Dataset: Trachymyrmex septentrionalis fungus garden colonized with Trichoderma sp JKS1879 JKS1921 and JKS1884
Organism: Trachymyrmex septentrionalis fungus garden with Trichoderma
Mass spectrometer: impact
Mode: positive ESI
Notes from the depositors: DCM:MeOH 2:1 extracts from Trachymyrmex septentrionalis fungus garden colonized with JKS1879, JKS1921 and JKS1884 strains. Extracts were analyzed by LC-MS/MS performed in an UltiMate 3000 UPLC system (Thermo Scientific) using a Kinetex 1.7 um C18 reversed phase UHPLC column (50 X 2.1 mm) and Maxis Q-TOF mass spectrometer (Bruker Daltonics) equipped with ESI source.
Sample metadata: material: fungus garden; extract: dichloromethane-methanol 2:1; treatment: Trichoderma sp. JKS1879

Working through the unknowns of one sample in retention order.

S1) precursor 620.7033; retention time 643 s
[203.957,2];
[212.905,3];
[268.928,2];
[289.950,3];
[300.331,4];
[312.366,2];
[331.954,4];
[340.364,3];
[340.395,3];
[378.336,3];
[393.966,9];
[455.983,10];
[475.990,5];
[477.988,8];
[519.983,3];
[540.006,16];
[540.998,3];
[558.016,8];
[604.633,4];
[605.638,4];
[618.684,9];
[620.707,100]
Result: Likely inorganic or metal-containing ion. This scan alone may not settle the call.

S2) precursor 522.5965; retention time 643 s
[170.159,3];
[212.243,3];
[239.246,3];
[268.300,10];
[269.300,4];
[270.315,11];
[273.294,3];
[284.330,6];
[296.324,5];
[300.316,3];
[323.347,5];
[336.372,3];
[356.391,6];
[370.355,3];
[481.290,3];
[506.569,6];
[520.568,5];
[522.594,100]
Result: Tentative formulas, best first: C36H76N+ 0.26.

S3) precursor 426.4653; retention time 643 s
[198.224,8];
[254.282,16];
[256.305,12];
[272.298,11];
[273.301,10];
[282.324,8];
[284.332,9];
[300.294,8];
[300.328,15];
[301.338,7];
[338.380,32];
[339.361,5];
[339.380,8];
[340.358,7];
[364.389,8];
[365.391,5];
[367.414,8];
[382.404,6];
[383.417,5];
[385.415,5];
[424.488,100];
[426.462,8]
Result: Best ion formula, uncertain: C28H60NO+. The call may need more than this one scan.

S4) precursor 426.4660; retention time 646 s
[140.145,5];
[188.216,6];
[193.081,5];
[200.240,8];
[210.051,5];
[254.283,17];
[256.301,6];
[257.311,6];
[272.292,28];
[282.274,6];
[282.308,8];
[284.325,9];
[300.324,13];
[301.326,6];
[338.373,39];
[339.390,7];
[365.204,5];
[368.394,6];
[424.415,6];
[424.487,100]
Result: Best ion formula, uncertain: C28H60NO+. The call may need more than this one scan. Much of the strong signal is not assigned to this ion.

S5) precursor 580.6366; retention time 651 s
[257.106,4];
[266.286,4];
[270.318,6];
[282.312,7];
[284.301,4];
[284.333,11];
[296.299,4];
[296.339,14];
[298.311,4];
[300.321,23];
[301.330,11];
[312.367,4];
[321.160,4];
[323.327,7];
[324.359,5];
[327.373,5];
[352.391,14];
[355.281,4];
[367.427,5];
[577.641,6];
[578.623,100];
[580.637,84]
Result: Tentative formulas, best first: C39H82NO+ 0.19.

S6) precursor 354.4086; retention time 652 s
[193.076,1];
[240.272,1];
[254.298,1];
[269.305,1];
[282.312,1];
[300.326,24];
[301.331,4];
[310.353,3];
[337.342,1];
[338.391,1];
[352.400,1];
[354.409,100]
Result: Best ion formula, uncertain: C24H52N+. This scan alone may not settle the call.

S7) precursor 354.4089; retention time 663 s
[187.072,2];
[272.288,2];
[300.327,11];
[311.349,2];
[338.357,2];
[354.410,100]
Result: Best ion formula, uncertain: C24H52N+.

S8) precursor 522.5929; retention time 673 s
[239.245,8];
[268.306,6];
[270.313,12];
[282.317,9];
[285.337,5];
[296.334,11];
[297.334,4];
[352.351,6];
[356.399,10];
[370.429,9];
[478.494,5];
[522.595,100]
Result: Best ion formula, uncertain: C36H76N+. This scan alone may not settle the call.
